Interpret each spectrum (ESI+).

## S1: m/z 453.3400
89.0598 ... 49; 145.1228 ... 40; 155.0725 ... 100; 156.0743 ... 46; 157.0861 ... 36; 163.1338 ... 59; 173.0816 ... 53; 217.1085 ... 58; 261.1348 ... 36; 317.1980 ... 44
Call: By mass alone: 163.1338 C8H19O3+, 89.0598 C4H9O2+. Possible markers: 89.0598 (polyethylene glycol unit). The spectrum may be mixed. Retention time: 5.2 min.

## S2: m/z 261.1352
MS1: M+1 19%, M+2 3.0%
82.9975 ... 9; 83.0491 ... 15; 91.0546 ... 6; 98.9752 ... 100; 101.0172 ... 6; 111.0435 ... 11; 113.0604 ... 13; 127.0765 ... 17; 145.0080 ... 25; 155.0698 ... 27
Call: By mass alone: 127.0765 C7H11O2+, 91.0546 C7H7+. Retention time: 5.1 min.

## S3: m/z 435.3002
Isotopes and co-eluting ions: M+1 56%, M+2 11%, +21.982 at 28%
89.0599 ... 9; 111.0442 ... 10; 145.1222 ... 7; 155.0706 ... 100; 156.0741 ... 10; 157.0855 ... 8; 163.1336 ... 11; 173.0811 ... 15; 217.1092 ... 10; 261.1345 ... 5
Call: By mass alone: 163.1336 C8H19O3+, 89.0599 C4H9O2+. Retention time: 5.2 min.

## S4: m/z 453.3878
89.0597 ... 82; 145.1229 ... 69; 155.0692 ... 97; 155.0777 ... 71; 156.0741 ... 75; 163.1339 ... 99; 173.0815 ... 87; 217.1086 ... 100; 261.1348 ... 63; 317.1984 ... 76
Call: By mass alone: 163.1339 C8H19O3+, 89.0597 C4H9O2+. Possible markers: 89.0597 (polyethylene glycol unit). The spectrum may be mixed. Retention time: 5.2 min.

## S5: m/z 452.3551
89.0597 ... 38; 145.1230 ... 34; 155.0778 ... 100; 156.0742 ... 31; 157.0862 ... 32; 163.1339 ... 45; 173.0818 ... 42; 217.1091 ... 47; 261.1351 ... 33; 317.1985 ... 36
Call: By mass alone: 163.1339 C8H19O3+, 89.0597 C4H9O2+. Possible markers: 89.0597 (polyethylene glycol unit). The spectrum may be mixed. Retention time: 5.2 min.

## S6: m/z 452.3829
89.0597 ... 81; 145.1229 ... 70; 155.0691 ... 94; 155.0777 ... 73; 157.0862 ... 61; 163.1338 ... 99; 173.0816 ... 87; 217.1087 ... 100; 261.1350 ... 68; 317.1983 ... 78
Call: By mass alone: 163.1338 C8H19O3+, 89.0597 C4H9O2+. Possible markers: 89.0597 (polyethylene glycol unit). The spectrum may be mixed. Retention time: 5.2 min.

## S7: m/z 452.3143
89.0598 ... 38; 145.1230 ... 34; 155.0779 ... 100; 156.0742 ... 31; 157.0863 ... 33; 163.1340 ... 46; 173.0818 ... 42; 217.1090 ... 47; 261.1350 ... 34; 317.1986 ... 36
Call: By mass alone: 163.1340 C8H19O3+, 89.0598 C4H9O2+. Possible markers: 89.0598 (polyethylene glycol unit). The spectrum may be mixed. Retention time: 5.1 min.

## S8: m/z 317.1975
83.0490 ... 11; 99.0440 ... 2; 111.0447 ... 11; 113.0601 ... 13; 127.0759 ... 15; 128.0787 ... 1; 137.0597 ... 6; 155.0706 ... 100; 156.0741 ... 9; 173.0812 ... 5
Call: Not annotated. The spectrum may be mixed. Retention time: 5.1 min.
